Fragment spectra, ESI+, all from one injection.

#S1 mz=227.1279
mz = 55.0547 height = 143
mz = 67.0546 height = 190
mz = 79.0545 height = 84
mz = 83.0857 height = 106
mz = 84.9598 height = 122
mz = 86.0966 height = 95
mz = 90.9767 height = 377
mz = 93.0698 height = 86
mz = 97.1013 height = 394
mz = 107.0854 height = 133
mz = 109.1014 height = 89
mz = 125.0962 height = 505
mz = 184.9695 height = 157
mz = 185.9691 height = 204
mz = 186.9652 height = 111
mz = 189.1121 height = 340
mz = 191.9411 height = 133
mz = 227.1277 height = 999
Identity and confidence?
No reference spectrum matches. No confident formula. Fragments with one fitting formula: 125.0962 C8H13O+, 109.1014 C8H13+, 107.0854 C8H11+, 97.1013 C7H13+, 93.0698 C7H9+, 86.0966 C5H12N+, 83.0857 C6H11+, 79.0545 C6H7+, 67.0546 C5H7+, 55.0547 C4H7+. Elutes at 3.1 min.

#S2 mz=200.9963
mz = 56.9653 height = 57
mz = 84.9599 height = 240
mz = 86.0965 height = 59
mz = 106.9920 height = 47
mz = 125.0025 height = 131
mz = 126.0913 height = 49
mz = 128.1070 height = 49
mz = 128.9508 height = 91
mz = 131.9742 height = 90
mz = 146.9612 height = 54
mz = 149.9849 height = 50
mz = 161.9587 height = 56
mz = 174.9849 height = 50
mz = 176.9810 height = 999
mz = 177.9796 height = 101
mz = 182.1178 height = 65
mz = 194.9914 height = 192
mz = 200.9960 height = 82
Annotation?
Likely inorganic or metal-containing ion. Confidence 0.80. Elutes at 3.1 min.

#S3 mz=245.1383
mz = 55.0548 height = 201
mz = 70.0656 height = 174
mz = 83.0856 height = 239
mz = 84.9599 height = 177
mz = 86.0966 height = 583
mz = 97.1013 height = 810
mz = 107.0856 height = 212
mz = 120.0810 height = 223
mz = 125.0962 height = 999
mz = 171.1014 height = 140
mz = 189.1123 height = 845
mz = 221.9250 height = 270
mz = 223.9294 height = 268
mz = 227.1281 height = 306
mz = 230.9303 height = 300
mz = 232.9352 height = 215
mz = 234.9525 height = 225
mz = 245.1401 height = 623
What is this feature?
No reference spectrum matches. No confident formula. Losses from the precursor: H2O to 227.1281, C6H10O5 to 83.0856. Fragments with one fitting formula: 125.0962 C8H13O+, 120.0810 C8H10N+, 107.0856 C8H11+, 97.1013 C7H13+, 86.0966 C5H12N+, 83.0856 C6H11+, 70.0656 C4H8N+, 55.0548 C4H7+. Elutes at 3.1 min.

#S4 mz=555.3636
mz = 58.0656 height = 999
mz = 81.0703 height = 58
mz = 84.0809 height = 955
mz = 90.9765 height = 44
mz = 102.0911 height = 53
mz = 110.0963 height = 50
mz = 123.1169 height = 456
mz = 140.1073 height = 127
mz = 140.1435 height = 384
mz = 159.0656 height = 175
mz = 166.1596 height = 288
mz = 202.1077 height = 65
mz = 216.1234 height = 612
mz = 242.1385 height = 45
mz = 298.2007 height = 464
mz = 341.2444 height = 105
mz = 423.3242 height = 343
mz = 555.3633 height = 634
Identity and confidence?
C29H51N2O8+; most likely C29H50N2O8 as [M+H]+. No structure assigned. Confidence 0.89. Elutes at 3.1 min.
Assigned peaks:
  58.0656 C3H8N+
  81.0703 C6H9+
  84.0809 C5H10N+
  102.0911 C5H12NO+
  110.0963 C7H12N+
  123.1169 C9H15+
  140.1073 C8H14NO+
  140.1435 C9H18N+
  159.0656 C7H11O4+
  166.1596 C11H20N+
  202.1077 C9H16NO4+
  216.1234 C10H18NO4+
  242.1385 C12H20NO4+
  298.2007 C16H28NO4+
  341.2444 C18H33N2O4+
  555.3633 precursor

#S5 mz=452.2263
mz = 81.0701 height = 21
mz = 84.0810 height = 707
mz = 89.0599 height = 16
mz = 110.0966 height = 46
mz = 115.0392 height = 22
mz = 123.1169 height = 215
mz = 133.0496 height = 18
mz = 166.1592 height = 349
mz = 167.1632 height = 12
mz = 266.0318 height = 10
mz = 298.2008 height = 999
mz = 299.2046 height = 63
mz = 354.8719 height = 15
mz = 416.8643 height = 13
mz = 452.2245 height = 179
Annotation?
Tentatively COC(=O)CCC(=O)OCCN1C(C)(C)CC(OC(=O)CCC(=O)OC)CC1(C)C (C21H35NO8, [M+Na]+). Confidence 0.52. Elutes at 3.2 min.
Assigned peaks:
  84.0810 C5H10N+
  110.0966 C7H12N+
  123.1169 C9H15+
  166.1592 C11H20N+
  298.2008 C16H28NO4+
  452.2245 precursor
Structure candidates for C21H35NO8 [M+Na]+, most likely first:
  COC(=O)CCC(=O)OCCN1C(C)(C)CC(OC(=O)CCC(=O)OC)CC1(C)C: 0.52
  something else: 0.48

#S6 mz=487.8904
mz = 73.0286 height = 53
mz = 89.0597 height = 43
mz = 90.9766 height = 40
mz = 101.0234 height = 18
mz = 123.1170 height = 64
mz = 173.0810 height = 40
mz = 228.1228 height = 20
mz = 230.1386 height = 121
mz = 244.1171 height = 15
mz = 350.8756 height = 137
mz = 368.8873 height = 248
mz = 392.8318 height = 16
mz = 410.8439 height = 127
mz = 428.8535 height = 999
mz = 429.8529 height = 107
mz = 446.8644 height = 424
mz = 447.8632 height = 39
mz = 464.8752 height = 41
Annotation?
Likely inorganic or metal-containing ion. Confidence 0.80. Elutes at 3.2 min.

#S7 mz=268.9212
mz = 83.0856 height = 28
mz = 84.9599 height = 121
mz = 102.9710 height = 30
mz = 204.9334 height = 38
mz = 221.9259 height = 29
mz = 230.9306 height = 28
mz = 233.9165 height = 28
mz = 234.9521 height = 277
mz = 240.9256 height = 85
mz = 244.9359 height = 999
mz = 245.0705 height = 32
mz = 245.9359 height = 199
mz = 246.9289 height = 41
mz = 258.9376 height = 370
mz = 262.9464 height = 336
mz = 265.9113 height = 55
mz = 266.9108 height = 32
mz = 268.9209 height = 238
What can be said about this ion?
Likely inorganic or metal-containing ion. Confidence 0.80. Elutes at 3.2 min.

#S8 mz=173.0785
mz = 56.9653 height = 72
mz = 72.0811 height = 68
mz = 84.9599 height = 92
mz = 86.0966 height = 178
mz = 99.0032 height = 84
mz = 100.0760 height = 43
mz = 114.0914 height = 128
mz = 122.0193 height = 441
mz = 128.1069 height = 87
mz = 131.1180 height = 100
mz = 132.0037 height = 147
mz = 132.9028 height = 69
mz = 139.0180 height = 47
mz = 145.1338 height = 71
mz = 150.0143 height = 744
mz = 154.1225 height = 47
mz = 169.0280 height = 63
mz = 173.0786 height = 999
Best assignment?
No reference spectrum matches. No confident formula. Fragments with one fitting formula: 100.0760 C5H10NO+. Elutes at 3.2 min.

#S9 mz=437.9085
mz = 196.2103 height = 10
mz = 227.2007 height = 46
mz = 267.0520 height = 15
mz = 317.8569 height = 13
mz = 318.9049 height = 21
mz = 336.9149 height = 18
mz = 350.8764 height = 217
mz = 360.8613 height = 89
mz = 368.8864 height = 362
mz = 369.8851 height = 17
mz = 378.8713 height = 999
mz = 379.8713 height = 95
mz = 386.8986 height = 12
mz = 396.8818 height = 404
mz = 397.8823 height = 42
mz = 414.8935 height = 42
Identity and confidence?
Likely inorganic or metal-containing ion. Confidence 0.80. Elutes at 3.2 min.

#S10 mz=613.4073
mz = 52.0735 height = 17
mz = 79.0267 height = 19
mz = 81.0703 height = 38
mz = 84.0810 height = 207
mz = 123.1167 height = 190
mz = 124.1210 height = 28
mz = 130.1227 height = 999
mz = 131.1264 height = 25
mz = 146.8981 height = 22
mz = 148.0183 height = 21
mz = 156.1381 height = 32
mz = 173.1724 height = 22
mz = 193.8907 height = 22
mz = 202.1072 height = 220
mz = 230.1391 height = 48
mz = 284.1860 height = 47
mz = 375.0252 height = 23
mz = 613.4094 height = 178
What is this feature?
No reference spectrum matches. Formula candidates: C32H57N2O9+ (77% of fragment height). Fragments with one fitting formula: 130.1227 C7H16NO+, 123.1167 C9H15+, 84.0810 C5H10N+. Elutes at 3.2 min.

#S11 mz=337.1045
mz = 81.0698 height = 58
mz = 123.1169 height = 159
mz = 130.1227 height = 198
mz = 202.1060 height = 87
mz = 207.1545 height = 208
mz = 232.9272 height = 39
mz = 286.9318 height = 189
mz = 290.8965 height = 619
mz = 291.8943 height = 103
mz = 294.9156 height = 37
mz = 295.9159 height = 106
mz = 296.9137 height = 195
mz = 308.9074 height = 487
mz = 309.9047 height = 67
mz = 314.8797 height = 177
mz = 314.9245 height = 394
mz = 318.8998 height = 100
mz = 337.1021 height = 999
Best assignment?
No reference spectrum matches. No confident formula. Fragments with one fitting formula: 130.1227 C7H16NO+, 123.1169 C9H15+, 81.0698 C6H9+. Elutes at 3.2 min.

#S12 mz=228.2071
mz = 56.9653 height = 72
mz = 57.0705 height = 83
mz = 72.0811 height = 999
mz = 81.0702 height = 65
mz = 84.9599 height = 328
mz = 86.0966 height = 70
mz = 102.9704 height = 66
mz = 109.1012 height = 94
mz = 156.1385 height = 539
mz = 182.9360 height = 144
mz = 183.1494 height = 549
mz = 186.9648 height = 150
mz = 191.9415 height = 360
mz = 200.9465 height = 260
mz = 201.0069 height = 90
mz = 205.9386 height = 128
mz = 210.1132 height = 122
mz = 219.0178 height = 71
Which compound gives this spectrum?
The ion is C12H26N3O+. This scan alone may not settle the call. Confidence 0.94. Elutes at 3.2 min.
Assigned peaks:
  57.0705 C4H9+
  72.0811 C4H10N+
  81.0702 C6H9+
  86.0966 C5H12N+
  109.1012 C8H13+
  156.1385 C9H18NO+
  183.1494 C10H19N2O+

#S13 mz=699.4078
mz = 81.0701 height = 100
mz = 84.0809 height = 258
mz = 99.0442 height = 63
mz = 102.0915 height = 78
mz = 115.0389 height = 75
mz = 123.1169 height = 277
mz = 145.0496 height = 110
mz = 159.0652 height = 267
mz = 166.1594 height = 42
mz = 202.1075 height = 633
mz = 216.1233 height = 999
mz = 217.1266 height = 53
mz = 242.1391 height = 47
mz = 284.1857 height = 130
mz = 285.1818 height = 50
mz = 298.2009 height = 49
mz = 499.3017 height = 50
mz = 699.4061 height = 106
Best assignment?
Ion formula probably C36H55N6O8+. This ion alone may not settle the call. Confidence 0.52. Elutes at 3.2 min.
Assigned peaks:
  81.0701 C6H9+
  84.0809 C5H10N+
  99.0442 C5H7O2+
  102.0915 C5H12NO+
  115.0389 C5H7O3+
  123.1169 C9H15+
  145.0496 C6H9O4+
  159.0652 C7H11O4+
  166.1594 C11H20N+
  202.1075 C9H16NO4+
  298.2009 C16H28NO4+
  699.4061 precursor

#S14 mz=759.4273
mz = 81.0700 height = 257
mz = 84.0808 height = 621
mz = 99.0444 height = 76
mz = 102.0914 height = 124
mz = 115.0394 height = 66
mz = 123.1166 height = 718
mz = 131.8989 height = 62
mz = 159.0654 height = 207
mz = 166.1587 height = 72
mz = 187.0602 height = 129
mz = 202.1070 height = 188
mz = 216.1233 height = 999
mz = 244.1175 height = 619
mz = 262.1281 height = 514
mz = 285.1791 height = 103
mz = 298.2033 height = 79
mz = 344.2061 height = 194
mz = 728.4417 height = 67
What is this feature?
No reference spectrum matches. Formula candidates: C37H63N2O14+ (91% of fragment height). Fragments with one fitting formula: 166.1587 C11H20N+, 123.1166 C9H15+, 115.0394 C5H7O3+, 102.0914 C5H12NO+, 99.0444 C5H7O2+, 84.0808 C5H10N+, 81.0700 C6H9+. Elutes at 3.2 min.

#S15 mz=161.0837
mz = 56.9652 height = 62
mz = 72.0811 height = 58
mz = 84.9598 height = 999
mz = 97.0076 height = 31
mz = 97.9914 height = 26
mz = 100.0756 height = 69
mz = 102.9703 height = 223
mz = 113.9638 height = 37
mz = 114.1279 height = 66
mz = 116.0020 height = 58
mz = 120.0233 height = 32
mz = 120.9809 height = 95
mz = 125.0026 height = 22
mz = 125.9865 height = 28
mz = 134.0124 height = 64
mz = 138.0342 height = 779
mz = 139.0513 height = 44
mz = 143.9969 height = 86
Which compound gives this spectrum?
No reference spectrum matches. No confident formula. Fragments with one fitting formula: 72.0811 C4H10N+. Elutes at 3.3 min.

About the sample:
Mass spectrometer: Q Exactive
Study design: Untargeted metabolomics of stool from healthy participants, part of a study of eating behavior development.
Run type: blank
Method: C18 RP-UHPLC, Q Exactive, positive mode
Data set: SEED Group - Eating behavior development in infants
Keywords: Metabolomics
